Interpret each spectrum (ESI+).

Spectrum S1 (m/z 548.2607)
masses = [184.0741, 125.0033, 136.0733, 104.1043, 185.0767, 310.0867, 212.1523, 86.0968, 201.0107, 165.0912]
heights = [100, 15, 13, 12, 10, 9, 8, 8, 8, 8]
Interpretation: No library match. Formula: undetermined. Fragments with one fitting formula: 86.0968 C5H12N+. It comes off at 5.1 min.

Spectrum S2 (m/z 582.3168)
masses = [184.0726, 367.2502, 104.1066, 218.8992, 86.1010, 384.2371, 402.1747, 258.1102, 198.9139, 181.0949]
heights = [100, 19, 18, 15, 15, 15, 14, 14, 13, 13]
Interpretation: Tentatively the lipid PC 22:5;O (C30H50NO9P, [M+H-H2O]+). This scan alone may not settle the call. Estimated probability 0.53. It comes off at 5.7 min.
Peak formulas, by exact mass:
  104.1066 = C5H14NO+
  258.1102 = C8H21NO6P+

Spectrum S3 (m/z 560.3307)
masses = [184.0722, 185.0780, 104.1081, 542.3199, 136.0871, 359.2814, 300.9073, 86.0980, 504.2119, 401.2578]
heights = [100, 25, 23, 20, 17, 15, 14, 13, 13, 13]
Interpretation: Ion formula probably C28H51NO8P+. This scan alone may not settle the call. It comes off at 6.0 min.

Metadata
Species: Mus musculus
Instrument: maXis
Study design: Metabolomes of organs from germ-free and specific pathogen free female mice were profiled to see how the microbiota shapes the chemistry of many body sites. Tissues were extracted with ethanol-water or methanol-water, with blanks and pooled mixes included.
Genotype: specific pathogen free
Method: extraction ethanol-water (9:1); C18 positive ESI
Health: healthy
Sex: female
Extract: ethanol-water (9:1)
Title: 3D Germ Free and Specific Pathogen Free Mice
